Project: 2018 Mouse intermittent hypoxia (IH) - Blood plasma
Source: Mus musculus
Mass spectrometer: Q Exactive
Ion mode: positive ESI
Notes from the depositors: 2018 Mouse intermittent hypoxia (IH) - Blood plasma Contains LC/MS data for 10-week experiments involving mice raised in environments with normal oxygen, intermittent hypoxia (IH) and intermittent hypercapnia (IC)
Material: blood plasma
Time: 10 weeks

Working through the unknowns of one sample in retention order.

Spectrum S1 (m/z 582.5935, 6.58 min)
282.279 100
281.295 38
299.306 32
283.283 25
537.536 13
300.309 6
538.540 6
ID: Losses from the precursor: C2H7N to 537.536. [M+NH4]+ of C36H72N2O2; probably N-[2-(hexadecanoylamino)ethyl]octadecanamide, CCCCCCCCCCCCCCCCCC(=O)NCCNC(=O)CCCCCCCCCCCCCCC or a near isomer. Estimated probability 0.72.
Ranked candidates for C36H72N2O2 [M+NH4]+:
- 0.72 N-[2-(hexadecanoylamino)ethyl]octadecanamide, CCCCCCCCCCCCCCCCCC(=O)NCCNC(=O)CCCCCCCCCCCCCCC
- 0.28 other

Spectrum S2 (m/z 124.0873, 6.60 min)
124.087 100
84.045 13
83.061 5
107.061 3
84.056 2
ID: Losses from the precursor: NH3 to 107.061. Composition C6H10N3+; not identified further.

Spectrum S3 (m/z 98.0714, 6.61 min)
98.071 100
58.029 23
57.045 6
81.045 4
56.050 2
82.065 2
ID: Losses from the precursor: NH3 to 81.045. C4H8N3+; most likely C4H7N3 as [M+H]+. No structure assigned.

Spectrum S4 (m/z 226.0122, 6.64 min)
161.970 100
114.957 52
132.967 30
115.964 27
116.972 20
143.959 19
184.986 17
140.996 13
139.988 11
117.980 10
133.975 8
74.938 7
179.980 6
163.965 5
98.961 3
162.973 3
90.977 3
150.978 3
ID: Reads as inorganic or metal-containing ion. Estimated probability 0.80.

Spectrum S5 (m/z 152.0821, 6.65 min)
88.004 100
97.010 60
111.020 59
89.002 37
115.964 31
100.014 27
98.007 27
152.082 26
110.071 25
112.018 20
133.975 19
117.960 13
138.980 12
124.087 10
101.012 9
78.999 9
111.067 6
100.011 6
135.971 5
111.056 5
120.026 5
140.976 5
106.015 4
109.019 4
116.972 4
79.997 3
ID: Losses from the precursor: CO to 124.087, C2H2O to 110.071. Best ion formula, uncertain: C7H10N3O+. A better scan would help confirm this. Some main peaks are unassigned, so the spectrum may be mixed.

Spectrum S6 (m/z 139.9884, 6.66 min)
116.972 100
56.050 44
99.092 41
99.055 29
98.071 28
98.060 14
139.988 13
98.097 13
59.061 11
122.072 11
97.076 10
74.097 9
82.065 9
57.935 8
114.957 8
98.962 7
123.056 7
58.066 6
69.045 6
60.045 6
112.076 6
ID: No confident formula. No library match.

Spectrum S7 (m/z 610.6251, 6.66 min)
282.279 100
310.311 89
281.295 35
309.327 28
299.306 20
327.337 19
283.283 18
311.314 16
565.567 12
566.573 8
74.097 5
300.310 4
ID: Losses from the precursor: C2H7N to 565.567. Best ion formula, uncertain: C38H80N3O2+. This ion alone may not settle the call. Estimated probability 0.60.

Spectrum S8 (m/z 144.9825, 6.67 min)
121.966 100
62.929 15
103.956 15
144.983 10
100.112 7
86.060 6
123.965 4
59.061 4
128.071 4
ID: Reads as inorganic or metal-containing ion. Estimated probability 0.80.

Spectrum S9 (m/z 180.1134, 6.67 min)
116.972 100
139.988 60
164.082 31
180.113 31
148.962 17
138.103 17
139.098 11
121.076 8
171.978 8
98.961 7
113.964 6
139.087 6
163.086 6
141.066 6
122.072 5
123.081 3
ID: Losses from the precursor: C2H2O to 138.103. Best ion formula, uncertain: C9H14N3O+. This ion alone may not settle the call. Some main peaks are unassigned, so the spectrum may be mixed.

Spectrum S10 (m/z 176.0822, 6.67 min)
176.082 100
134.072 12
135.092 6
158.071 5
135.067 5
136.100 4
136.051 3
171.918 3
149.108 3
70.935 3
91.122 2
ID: Losses from the precursor: H2O to 158.071, C2H2O to 134.072. C9H10N3O+; most likely C9H9N3O as [M+H]+. No structure assigned. Estimated probability 0.84.
Ranked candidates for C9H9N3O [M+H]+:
- 0.14 1-(3-methylimidazo[4,5-b]pyridin-7-yl)ethanone, CC(=O)c1ccnc2c1ncn2C
- 0.04 O=C1CC2CC2c2nccnc2N1
- 0.82 other

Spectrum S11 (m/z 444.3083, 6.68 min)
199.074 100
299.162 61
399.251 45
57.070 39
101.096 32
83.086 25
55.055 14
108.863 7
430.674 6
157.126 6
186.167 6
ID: Losses from the precursor: C2H7N to 399.251. C20H47NO7P+; most likely C20H43O7P as [M+NH4]+. No structure assigned. Estimated probability 0.87.

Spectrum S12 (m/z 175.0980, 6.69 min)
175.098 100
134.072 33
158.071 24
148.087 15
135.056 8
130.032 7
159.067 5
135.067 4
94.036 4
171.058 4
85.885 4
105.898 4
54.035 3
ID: Losses from the precursor: NH3 to 158.071, HCN to 148.087. Composition C9H11N4+; not identified further. A better scan would help confirm this. Estimated probability 0.97.

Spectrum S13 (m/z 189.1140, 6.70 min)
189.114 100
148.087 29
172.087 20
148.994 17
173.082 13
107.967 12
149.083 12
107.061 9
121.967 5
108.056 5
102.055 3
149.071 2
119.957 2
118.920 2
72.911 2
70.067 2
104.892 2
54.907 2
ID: Losses from the precursor: NH3 to 172.087. Best ion formula, uncertain: C10H13N4+. A better scan would help confirm this. Estimated probability 0.81.

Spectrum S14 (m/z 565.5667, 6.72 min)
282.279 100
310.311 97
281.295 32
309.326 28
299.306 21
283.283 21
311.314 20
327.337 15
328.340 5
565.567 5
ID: [M+H]+ of C36H72N2O2; probably N-[2-(hexadecanoylamino)ethyl]octadecanamide, CCCCCCCCCCCCCCCCCC(=O)NCCNC(=O)CCCCCCCCCCCCCCC or a near isomer. Estimated probability 0.73.
Ranked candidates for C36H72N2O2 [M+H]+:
- 0.73 N-[2-(hexadecanoylamino)ethyl]octadecanamide, CCCCCCCCCCCCCCCCCC(=O)NCCNC(=O)CCCCCCCCCCCCCCC
- 0.27 other

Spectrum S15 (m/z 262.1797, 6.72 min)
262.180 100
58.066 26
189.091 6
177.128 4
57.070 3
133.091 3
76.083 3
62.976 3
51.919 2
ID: Best ion formula, uncertain: C16H24NO2+. Estimated probability 0.80.

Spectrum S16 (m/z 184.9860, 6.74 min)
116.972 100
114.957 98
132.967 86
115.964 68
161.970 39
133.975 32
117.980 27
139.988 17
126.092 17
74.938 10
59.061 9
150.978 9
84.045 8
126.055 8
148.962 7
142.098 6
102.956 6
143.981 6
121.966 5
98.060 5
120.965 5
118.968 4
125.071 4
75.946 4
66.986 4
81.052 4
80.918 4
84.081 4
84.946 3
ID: Reads as inorganic or metal-containing ion. Estimated probability 0.80.
